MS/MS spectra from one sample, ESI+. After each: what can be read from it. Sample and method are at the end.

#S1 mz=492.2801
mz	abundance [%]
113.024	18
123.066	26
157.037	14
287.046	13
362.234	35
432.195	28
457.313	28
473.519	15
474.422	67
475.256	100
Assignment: Composition C23H42NO10+; not identified further. A better scan would help confirm this. RT = 121 s

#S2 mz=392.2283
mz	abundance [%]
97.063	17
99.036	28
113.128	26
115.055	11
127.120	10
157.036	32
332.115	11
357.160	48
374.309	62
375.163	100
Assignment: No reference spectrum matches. No confident formula. Fragments with one fitting formula: 115.055 C9H7+. RT = 123 s

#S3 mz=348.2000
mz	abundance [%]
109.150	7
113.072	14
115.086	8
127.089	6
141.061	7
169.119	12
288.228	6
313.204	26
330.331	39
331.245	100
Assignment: Tentative composition C16H30NO7+. A better scan would help confirm this. Some main peaks are unassigned, so the spectrum may be mixed. RT = 126 s

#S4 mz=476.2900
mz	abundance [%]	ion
113.098	5
123.153	6
346.365	5
399.312	8
401.076	4
441.175	17
457.409	4
458.333	14
459.289	100	C29H37N3O2+•
476.294	17	C29H38N3O3+ precursor
Assignment: Tentative composition C29H38N3O3+. Estimated probability 0.66. RT = 127 s.
Structure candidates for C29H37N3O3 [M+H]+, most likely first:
  CCC1CN2CCc3cc(OC)c(OC)cc3C2CC1CC1NCCc2c1[nH]c1ccc(O)cc21: 12%
  something else: 88%

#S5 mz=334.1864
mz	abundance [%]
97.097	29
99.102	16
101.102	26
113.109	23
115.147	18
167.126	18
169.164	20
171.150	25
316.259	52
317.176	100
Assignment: Tentative composition C15H28NO7+. A better scan would help confirm this. Some main peaks are unassigned, so the spectrum may be mixed. RT = 130 s

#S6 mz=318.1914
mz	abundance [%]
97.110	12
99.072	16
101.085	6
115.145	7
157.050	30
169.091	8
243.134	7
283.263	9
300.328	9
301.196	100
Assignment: Composition C15H28NO6+; not identified further. A better scan would help confirm this. Some main peaks are unassigned, so the spectrum may be mixed. RT = 131 s

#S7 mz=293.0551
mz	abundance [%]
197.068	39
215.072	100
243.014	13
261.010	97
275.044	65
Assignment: Likely inorganic or metal-containing ion. A better scan would help confirm this. Estimated probability 0.78. RT = 138 s

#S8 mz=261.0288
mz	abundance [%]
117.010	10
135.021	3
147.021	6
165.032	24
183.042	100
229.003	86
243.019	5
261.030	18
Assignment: Likely metal adduct ion. Estimated probability 0.72. RT = 142 s

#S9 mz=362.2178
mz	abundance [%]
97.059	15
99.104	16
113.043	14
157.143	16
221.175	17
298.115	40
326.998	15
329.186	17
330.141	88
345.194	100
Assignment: Tentative composition C17H32NO7+. A better scan would help confirm this. RT = 145 s

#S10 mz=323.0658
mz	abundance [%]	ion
97.005	22	CH6O3P+
101.060	4	C5H9O2+
127.016	100	C2H8O4P+
149.037	8	C5H10O3P+
167.047	7	C5H12O4P+
179.047	7	C6H12O4P+
197.058	42	C6H14O5P+
227.069	33	C7H16O6P+ (CH5O3P lost)
245.079	22
273.030	9	C7H15O7P2+ (CH6O2 lost)
Assignment: Tentative composition C8H21O9P2+. Estimated probability 0.63. RT = 146 s

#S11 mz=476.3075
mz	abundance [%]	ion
97.065	4	C6H9O+
99.044	4	C5H7O2+
113.060	4
115.075	2
131.070	5	C6H11O3+
133.086	100	C6H13O3+ (piece *CCOCCOCCO)
175.097	2
177.112	28	C8H17O4+ (piece *CCOCCOCCOCCO)
221.138	3
459.281	7	C20H43O11+ (NH3 lost)
Assignment: Likely decaethylene glycol, OCCOCCOCCOCCOCCOCCOCCOCCOCCOCCO (C20H42O11, [M+NH4]+). Likely class: Organooxygen compounds. Estimated probability 0.85. RT = 150 s.
Structure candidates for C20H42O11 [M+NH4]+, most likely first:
  decaethylene glycol, OCCOCCOCCOCCOCCOCCOCCOCCOCCOCCO: 85%
  something else: 15%

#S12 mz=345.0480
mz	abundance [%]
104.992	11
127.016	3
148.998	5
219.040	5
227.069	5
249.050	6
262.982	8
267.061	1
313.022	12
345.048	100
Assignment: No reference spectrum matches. Formula candidates: C12H14N2O8P+ (score 0.74, explains 87%). Top candidate: [M+H]+ of C12H13N2O8P. Under C12H14N2O8P+: assigned ions: 313.022 C11H10N2O7P+, 249.050 C11H9N2O5+, 219.040 C10H7N2O4+, 127.016 C2H8O4P+. Mass differences fit CH4O to 313.022. RT = 154 s

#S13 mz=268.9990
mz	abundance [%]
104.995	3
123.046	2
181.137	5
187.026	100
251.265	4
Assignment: Tentative composition C10H7Cl2N4O+. A better scan would help confirm this. Some main peaks are unassigned, so the spectrum may be mixed. RT = 159 s

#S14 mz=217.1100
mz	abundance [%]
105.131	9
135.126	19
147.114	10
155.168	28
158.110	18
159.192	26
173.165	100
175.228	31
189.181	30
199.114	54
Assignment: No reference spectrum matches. No confident formula. RT = 160 s

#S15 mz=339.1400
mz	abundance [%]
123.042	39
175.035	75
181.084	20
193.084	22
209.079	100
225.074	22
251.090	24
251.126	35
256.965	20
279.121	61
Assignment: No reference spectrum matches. No confident formula. RT = 163 s

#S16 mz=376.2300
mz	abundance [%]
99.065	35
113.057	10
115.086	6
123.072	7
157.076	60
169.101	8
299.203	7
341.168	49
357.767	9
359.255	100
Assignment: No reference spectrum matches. No confident formula. Fragments with one fitting formula: 169.101 C13H13+, 157.076 C10H9N2+, 115.086 C5H11N2O+. RT = 176 s

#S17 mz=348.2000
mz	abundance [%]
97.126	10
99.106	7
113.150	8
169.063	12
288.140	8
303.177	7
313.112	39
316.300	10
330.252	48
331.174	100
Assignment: Tentative composition C16H30NO7+. A better scan would help confirm this. RT = 179 s

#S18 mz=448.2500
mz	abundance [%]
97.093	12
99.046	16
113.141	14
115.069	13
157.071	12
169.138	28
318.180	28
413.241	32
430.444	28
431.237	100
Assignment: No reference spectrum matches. No confident formula. RT = 180 s

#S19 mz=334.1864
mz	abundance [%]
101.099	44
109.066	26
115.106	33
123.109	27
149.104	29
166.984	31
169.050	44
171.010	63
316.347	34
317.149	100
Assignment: Composition C15H28NO7+; not identified further. A better scan would help confirm this. RT = 181 s

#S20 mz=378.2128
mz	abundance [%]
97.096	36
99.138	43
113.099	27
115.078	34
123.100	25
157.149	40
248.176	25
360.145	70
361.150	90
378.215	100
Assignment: Tentative composition C17H32NO8+. A better scan would help confirm this. Some main peaks are unassigned, so the spectrum may be mixed. RT = 182 s

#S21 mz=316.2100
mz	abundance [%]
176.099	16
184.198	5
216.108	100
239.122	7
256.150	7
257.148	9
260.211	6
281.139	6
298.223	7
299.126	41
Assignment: Tentative composition C16H30NO5+. A better scan would help confirm this. RT = 189 s

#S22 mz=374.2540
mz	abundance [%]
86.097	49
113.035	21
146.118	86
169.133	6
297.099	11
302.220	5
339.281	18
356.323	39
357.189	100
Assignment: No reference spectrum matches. No confident formula. Fragments with one fitting formula: 113.035 C4H5N2O2+, 86.097 C5H12N+. Commonly read as 86.097 (leucine or isoleucine immonium), though other structures fit. RT = 196 s

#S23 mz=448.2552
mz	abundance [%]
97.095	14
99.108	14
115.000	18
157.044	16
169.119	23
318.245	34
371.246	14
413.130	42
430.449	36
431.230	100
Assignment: Tentative composition C21H38NO9+. A better scan would help confirm this. RT = 201 s

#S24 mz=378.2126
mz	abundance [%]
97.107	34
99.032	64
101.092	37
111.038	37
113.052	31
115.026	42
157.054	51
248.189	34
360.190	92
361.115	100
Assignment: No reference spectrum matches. No confident formula. RT = 204 s

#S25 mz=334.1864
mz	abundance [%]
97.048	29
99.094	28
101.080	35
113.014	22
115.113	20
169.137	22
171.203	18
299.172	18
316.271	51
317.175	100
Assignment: Composition C15H28NO7+; not identified further. A better scan would help confirm this. RT = 204 s

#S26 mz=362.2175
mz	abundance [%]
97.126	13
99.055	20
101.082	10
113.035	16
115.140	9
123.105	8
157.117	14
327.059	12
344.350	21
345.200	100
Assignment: Composition C17H32NO7+; not identified further. A better scan would help confirm this. Some main peaks are unassigned, so the spectrum may be mixed. RT = 205 s

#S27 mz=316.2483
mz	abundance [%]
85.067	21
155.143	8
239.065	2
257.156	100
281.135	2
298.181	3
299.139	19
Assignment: Composition C17H34NO4+; not identified further. A better scan would help confirm this. RT = 207 s

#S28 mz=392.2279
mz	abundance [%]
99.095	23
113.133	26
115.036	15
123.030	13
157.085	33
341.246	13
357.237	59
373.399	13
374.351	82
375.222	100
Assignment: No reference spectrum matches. No confident formula. Fragments with one fitting formula: 113.133 C8H17+. RT = 209 s

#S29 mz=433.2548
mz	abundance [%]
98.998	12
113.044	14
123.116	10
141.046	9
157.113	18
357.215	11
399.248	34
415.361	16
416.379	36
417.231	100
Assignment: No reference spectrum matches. No confident formula. Fragments with one fitting formula: 123.116 C9H15+. RT = 209 s

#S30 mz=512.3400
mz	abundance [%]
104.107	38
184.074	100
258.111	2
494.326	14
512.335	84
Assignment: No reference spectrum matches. Formula candidates: C31H46NO5+ (score 0.57, explains 94%). Under C31H46NO5+: fragment formulas: 494.326 C31H44NO4+, 104.107 C5H14NO+. RT = 217 s

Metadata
Organism or sample type: Homo sapiens
Instrument: LTQ Velos ETD
Study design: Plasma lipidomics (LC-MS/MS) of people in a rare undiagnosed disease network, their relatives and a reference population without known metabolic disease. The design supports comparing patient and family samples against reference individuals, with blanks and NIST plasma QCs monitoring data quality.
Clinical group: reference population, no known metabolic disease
Material: blood plasma
Method: LC-MS/MS lipidomics positive mode
Data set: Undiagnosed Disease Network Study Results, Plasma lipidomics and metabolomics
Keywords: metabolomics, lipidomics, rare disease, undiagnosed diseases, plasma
